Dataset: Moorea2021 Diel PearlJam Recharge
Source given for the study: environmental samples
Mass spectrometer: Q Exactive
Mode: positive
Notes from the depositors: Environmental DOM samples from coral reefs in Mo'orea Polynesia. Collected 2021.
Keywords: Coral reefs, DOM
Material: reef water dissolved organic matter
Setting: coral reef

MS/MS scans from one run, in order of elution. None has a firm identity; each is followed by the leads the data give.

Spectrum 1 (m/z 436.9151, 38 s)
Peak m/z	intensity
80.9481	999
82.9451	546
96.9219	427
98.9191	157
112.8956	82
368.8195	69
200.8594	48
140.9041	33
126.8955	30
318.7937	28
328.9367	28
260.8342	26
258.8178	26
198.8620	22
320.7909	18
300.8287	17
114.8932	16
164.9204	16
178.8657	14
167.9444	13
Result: Likely inorganic or metal-containing ion. Estimated probability 0.80.

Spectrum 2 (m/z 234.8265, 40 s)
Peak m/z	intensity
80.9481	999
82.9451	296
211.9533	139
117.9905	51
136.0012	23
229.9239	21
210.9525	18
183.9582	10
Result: Likely inorganic or metal-containing ion. Estimated probability 0.80.

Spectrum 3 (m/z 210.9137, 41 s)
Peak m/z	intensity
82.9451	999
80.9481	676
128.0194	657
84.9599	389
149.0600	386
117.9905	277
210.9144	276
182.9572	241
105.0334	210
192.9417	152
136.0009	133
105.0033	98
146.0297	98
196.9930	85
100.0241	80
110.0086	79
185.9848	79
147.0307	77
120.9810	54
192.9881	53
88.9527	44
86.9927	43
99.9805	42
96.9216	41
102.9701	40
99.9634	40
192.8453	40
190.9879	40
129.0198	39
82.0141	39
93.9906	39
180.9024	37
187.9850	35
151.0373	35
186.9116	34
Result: Likely inorganic or metal-containing ion. Estimated probability 0.80.

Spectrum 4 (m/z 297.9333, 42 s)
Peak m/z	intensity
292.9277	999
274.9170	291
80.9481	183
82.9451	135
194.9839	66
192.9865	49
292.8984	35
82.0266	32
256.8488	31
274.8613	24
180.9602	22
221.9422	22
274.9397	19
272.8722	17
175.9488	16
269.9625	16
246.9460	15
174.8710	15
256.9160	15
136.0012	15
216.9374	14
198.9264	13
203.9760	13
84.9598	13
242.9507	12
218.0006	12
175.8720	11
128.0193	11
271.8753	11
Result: Likely inorganic or metal-containing ion. Estimated probability 0.80.

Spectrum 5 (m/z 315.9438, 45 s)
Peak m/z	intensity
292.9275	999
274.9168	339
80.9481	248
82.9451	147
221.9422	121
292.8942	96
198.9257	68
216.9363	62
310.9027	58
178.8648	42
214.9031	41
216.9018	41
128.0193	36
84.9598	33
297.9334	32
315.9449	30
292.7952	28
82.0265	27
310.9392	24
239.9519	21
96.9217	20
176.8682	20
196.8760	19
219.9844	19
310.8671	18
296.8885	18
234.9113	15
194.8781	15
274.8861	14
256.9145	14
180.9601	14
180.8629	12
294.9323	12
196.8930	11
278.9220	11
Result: Likely inorganic or metal-containing ion. Estimated probability 0.80.

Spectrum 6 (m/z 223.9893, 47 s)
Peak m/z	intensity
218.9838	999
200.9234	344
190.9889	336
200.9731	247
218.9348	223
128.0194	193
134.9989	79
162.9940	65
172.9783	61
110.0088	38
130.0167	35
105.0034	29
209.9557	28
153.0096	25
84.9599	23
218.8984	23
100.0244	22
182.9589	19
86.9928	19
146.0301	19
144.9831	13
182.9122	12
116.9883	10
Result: Likely inorganic or metal-containing ion. A better scan would help confirm this. Estimated probability 0.78.

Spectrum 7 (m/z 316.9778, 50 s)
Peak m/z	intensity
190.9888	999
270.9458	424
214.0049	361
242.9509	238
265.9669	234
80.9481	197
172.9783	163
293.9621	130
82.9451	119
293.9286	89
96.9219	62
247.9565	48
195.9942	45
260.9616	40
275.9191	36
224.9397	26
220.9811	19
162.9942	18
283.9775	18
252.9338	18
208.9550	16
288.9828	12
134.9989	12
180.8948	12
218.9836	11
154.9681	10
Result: Likely inorganic or metal-containing ion. Estimated probability 0.80.

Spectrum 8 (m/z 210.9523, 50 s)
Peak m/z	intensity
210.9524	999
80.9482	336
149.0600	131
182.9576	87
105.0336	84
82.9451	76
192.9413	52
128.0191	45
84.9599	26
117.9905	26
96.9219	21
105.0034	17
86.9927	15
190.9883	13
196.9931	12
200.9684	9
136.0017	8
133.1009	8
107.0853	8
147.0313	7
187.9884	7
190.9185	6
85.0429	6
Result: Precursor loses H2O to 192.9413, CO to 182.9576.

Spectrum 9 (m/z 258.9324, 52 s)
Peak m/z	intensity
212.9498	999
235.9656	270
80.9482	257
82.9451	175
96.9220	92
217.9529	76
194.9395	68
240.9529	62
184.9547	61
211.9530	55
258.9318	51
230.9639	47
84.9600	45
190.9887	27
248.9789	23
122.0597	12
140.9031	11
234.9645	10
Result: Likely inorganic or metal-containing ion. Estimated probability 0.80.

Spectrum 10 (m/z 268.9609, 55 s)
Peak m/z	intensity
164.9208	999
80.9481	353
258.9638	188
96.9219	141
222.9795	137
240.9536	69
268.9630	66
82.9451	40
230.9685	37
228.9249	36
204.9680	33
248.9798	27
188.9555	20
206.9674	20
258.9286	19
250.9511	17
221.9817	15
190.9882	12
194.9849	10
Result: Likely inorganic or metal-containing ion. Estimated probability 0.80.

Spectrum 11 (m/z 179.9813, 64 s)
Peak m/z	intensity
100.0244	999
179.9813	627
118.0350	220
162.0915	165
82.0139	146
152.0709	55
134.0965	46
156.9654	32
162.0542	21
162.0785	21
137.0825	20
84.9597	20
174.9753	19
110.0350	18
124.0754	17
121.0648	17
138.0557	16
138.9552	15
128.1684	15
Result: Precursor loses SO3 to 100.0244.

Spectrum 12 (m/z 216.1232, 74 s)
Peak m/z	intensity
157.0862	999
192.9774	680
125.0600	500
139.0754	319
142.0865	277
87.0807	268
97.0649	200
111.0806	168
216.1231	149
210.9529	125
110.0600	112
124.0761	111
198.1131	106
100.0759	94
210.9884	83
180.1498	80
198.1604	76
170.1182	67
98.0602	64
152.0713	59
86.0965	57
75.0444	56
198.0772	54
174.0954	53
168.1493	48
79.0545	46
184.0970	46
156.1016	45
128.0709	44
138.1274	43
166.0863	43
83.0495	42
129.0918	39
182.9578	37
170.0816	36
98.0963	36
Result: Likely formula C10H17NO4 ([M+H]+, ion C10H18NO4+). Estimated probability 0.85.
Fragment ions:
75.0444 C3H7O2+ loss of C7H11NO2
79.0545 C6H7+ loss of C4H11NO4
83.0495 C5H7O+ loss of C5H11NO3
86.0965 C5H12N+ loss of C5H6O4
87.0807 C5H11O+ loss of C5H7NO3
97.0649 C6H9O+ loss of C4H9NO3
98.0602 C5H8NO+ loss of C5H10O3
100.0759 C5H10NO+ loss of C5H8O3
110.0600 C6H8NO+ loss of C4H10O3
111.0806 C7H11O+ loss of C3H7NO3
124.0761 C7H10NO+ loss of C3H8O3
125.0600 C7H9O2+ loss of C3H9NO2
128.0709 C6H10NO2+ loss of C4H8O2
138.1274 C9H16N+ loss of CH2O4
139.0754 C8H11O2+ loss of C2H7NO2
142.0865 C7H12NO2+ loss of C3H6O2
152.0713 C8H10NO2+ loss of C2H8O2
156.1016 C8H14NO2+ loss of C2H4O2
157.0862 C8H13O3+ loss of C2H5NO
166.0863 C9H12NO2+ loss of CH6O2
170.1182 C9H16NO2+ loss of CH2O2
184.0970 C9H14NO3+ loss of CH4O
198.1131 C10H16NO3+ loss of H2O
216.1231 C10H18NO4+ precursor

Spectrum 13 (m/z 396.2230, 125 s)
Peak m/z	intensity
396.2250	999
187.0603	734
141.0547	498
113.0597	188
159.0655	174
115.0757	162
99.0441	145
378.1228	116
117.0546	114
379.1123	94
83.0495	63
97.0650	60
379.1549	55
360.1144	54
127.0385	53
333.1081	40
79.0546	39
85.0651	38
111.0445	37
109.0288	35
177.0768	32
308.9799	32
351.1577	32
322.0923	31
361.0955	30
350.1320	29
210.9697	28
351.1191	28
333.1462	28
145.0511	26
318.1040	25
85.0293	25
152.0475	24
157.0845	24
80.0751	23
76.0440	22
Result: Tentative composition C17H34NO9+. Estimated probability 0.56.
Fragment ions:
79.0546 C6H7+
83.0495 C5H7O+
85.0651 C5H9O+
97.0650 C6H9O+
99.0441 C5H7O2+
109.0288 C6H5O2+
111.0445 C6H7O2+
113.0597 C6H9O2+
115.0757 C6H11O2+
117.0546 C5H9O3+
127.0385 C6H7O3+
141.0547 C7H9O3+
159.0655 C7H11O4+
177.0768 C7H13O5+
187.0603 C8H11O5+
396.2250 C17H34NO9+ precursor

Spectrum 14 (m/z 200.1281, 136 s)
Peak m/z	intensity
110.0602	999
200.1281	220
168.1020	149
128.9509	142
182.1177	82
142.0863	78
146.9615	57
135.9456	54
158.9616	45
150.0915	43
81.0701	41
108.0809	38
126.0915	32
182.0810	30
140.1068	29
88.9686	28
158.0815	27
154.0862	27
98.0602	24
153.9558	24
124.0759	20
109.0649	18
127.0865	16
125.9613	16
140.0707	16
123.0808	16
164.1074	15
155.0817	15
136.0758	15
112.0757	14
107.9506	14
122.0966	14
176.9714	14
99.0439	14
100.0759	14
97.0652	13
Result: Likely formula C10H17NO3 ([M+H]+, ion C10H18NO3+). Estimated probability 0.78.
Fragment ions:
81.0701 C6H9+ loss of C4H9NO3
110.0602 C6H8NO+ loss of C4H10O2
142.0863 C7H12NO2+ loss of C3H6O
150.0915 C9H12NO+ loss of CH6O2
168.1020 C9H14NO2+ loss of CH4O
182.1177 C10H16NO2+ loss of H2O
200.1281 C10H18NO3+ precursor

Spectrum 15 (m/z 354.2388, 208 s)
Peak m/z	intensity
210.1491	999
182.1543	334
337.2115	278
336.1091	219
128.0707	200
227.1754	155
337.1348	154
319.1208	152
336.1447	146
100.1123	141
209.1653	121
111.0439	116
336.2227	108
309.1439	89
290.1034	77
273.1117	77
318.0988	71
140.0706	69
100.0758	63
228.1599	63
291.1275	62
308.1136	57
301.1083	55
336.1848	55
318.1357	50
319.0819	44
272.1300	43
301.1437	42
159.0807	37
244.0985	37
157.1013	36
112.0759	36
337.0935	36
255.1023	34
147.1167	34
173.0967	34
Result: Likely formula C18H31N3O4 ([M+H]+, ion C18H32N3O4+). Estimated probability 0.85.
Chance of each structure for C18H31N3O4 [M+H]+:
O=C1CCCCC(=O)NC(=O)CCCCC(=O)NCCCCCCN1 (in silico): 11%
none of these: 89%
Fragment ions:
100.0758 C5H10NO+
100.1123 C6H14N+
111.0439 C6H7O2+
128.0707 C6H10NO2+
140.0706 C7H10NO2+
182.1543 C11H20NO+ loss of C7H12N2O3
209.1653 C12H21N2O+ loss of C6H11NO3
210.1491 C12H20NO2+ loss of C6H12N2O2
227.1754 C12H23N2O2+ loss of C6H9NO2
228.1599 C12H22NO3+ loss of C6H10N2O

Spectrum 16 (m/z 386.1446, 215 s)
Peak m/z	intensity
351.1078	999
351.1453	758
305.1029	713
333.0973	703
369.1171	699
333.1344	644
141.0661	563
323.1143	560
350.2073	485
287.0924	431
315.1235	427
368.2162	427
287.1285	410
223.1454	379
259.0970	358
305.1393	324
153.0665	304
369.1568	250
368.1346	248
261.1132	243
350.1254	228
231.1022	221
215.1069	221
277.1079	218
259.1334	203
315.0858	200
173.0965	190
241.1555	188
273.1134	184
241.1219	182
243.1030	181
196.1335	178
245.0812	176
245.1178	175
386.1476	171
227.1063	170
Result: Composition C17H24NO9+; not identified further.
